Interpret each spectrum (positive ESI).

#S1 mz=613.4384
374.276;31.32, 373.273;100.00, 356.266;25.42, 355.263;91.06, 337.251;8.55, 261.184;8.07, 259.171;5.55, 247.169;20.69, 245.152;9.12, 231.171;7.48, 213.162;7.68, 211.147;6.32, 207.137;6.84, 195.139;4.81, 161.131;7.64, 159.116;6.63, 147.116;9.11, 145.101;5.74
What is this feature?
Low-mass fragments fit 161.131 C12H17+, 159.116 C12H15+, 147.116 C11H15+, 145.101 C11H13+. No formula scored well. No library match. tR 2.6 min.

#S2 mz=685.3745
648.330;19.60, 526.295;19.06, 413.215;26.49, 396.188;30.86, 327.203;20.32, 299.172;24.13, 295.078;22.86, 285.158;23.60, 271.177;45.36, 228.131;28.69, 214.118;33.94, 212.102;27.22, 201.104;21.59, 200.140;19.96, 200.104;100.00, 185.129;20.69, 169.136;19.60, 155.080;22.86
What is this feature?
No formula scored well. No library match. tR 1.8 min.

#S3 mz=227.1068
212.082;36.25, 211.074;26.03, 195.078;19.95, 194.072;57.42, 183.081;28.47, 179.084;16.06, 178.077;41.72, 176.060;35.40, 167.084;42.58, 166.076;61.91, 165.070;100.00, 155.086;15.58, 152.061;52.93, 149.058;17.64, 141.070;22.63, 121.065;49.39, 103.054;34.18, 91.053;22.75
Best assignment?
Tentatively Pinosylvin methyl ether, COc1cc(O)cc(C=Cc2ccccc2)c1 (C15H14O2, [M+H]+). Confidence 0.61. tR 3.1 min.
Peak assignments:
91.053: C7H7+
103.054: C8H7+
121.065: C8H9O+
141.070: C11H9+
152.061: C12H8+•
165.070: C13H9+
166.076: C13H10+•
167.084: C13H11+
178.077: C14H10+•
179.084: C14H11+
194.072: C14H10O+•
211.074: C14H11O2+
212.082: C14H12O2+•
Candidates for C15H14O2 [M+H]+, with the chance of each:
Pinosylvin methyl ether, COc1cc(O)cc(C=Cc2ccccc2)c1 (61%)
5-methoxy-2-[(E)-2-phenylethenyl]phenol, COc1ccc(C=Cc2ccccc2)c(O)c1 (6%)
none of these (33%)

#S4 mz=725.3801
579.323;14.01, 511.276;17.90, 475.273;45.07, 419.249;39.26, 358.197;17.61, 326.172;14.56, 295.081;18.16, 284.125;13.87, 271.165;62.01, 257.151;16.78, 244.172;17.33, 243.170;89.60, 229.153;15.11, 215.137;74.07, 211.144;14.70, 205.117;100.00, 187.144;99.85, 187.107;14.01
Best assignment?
Mass differences fit C6H10O4 to 579.323. No formula scored well. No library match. tR 1.9 min.

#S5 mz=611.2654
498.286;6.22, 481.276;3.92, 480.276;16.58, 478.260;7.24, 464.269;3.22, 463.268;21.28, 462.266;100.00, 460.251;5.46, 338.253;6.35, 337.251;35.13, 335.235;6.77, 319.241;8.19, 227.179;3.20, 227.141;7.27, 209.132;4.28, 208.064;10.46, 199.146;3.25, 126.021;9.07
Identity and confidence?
C26H47N2O10S2+; most likely C26H43NO10S2 as [M+NH4]+. No structure assigned. This scan alone may not settle the call. Confidence 0.78. tR 2.1 min.
Peak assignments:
126.021: C2H8NO3S+
208.064: C7H14NO4S+
209.132: C16H17+
227.141: C16H19O+
460.251: C22H38NO9+
462.266: C22H40NO9+

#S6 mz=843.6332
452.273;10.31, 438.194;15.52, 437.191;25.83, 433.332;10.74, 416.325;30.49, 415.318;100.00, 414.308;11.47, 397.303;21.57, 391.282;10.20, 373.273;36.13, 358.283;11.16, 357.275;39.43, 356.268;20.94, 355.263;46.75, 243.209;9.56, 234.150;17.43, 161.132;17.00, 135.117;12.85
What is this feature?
Low-mass fragments fit 161.132 C12H17+, 135.117 C10H15+. No formula scored well. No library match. tR 3.1 min.

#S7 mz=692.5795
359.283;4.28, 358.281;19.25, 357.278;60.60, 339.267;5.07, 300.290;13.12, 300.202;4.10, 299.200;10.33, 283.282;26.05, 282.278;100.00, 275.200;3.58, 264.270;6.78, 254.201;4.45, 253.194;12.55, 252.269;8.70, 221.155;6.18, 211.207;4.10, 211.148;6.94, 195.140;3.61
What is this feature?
Tentative composition C42H78NO6+. Confidence 0.60. tR 3.3 min.
Peak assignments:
211.148: C16H19+
252.269: C17H34N+
253.194: C19H25+
282.278: C18H36NO+
299.200: C20H27O2+
300.290: C18H38NO2+
339.267: C24H35O+
357.278: C24H37O2+

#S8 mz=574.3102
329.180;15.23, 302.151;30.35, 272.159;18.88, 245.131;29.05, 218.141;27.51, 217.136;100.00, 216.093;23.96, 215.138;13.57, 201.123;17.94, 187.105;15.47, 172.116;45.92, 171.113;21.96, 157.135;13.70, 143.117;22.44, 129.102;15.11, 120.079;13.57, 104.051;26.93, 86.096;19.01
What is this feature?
Low-mass fragments fit 143.117 C7H15N2O+, 129.102 C6H13N2O+, 86.096 C5H12N+. Often a marker: 86.096 (leucine or isoleucine immonium); isomers are possible. No formula scored well. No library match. tR 1.9 min.

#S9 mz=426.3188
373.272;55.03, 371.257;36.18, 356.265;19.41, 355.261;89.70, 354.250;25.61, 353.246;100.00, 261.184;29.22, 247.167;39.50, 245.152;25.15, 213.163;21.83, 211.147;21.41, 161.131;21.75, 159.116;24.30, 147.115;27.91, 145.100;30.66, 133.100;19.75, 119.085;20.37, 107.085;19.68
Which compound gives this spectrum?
Tentative composition C24H44NO5+. Class: Steroids and steroid derivatives. Confidence 0.85. tR 2.4 min.
Peak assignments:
107.085: C8H11+
119.085: C9H11+
133.100: C10H13+
145.100: C11H13+
147.115: C11H15+
159.116: C12H15+
161.131: C12H17+
211.147: C16H19+
213.163: C16H21+
355.261: C24H35O2+
373.272: C24H37O3+

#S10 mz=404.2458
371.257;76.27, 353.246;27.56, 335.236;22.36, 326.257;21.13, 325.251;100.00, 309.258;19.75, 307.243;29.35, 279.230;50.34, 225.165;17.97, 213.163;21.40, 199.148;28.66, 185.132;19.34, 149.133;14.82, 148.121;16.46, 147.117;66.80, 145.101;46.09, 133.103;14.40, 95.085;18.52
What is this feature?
Composition C20H38NO5S+; not identified further. This scan alone may not settle the call. Some main peaks are unassigned, so the spectrum may be mixed. tR 3.0 min.

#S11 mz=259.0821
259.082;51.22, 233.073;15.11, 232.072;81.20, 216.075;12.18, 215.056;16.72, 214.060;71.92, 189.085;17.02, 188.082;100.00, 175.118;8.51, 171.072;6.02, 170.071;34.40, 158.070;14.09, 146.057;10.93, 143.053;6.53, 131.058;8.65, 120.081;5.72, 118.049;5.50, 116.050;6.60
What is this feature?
C12H11N4O3+; most likely C12H10N4O3 as [M+H]+. No structure assigned. Confidence 0.95. tR 1.8 min.
Peak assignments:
116.050: C8H6N+
146.057: C7H6N4+•
158.070: C9H8N3+
170.071: C10H8N3+
214.060: C11H8N3O2+
215.056: C10H7N4O2+
216.075: C11H10N3O2+
232.072: C11H10N3O3+
259.082: C12H11N4O3+ precursor
Candidates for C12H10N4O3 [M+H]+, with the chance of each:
11-hydroxylumichrome, Cc1cc2nc3[nH]c(=O)[nH]c(=O)c3nc2cc1CO (30%)
8-(hydroxymethyl)-7-methyl-1H-benzo[g]pteridine-2,4-dione, Cc1cc2nc3c(=O)[nH]c(=O)nc-3[nH]c2cc1CO (in silico) (6%)
none of these (64%)

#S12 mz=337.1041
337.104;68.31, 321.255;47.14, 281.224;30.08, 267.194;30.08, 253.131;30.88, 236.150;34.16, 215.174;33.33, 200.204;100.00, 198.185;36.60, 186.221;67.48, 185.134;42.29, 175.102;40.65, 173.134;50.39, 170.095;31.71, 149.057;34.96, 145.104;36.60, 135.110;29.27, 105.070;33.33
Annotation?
Composition C18H18NaO5+; not identified further. This ion alone may not settle the call. Some main peaks are unassigned, so the spectrum may be mixed. tR 3.3 min.

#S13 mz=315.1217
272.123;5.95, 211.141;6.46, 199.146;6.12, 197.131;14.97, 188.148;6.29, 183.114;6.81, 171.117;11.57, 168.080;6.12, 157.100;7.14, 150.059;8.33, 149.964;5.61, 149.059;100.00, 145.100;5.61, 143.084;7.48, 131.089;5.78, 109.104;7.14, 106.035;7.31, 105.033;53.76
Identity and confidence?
Likely Diethylene glycol dibenzoate, O=C(OCCOCCOC(=O)c1ccccc1)c1ccccc1 or a close isomer (C18H18O5, [M+H]+). Confidence 0.76. tR 3.3 min.
Peak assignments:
105.033: C7H5O+
143.084: C11H11+
145.100: C11H13+
149.059: C9H9O2+
157.100: C12H13+
171.117: C13H15+
197.131: C15H17+
199.146: C15H19+
Candidates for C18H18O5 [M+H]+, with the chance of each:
Diethylene glycol dibenzoate, O=C(OCCOCCOC(=O)c1ccccc1)c1ccccc1 (47%)
none of these (53%)

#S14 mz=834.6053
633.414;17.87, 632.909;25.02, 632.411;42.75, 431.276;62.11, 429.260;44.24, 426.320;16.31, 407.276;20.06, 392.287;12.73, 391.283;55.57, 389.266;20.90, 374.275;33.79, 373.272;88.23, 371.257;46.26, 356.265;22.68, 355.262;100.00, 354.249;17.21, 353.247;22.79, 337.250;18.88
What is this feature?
Tentative composition C48H84NO10+. Confidence 0.85. tR 2.6 min.
Peak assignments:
337.250: C24H33O+
353.247: C24H33O2+
355.262: C24H35O2+
371.257: C24H35O3+
373.272: C24H37O3+
389.266: C24H37O4+
391.283: C24H39O4+
407.276: C24H39O5+
426.320: C24H44NO5+
429.260: C26H37O5+
431.276: C26H39O5+
632.411: C36H58NO8+

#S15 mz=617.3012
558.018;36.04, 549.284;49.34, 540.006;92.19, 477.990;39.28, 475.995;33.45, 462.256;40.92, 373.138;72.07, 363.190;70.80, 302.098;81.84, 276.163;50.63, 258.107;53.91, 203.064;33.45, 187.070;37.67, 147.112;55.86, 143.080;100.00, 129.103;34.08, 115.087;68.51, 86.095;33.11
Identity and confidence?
Low-mass fragments fit 147.112 C6H15N2O2+, 86.095 C5H12N+. Often a marker: 86.095 (leucine or isoleucine immonium); isomers are possible. No formula scored well. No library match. tR 1.8 min.

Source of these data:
Source: Mus musculus
Acquired on: impact
Sample: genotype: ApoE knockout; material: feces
Dataset: ApoE-Knockout Mice Hypoxia Antibiotics
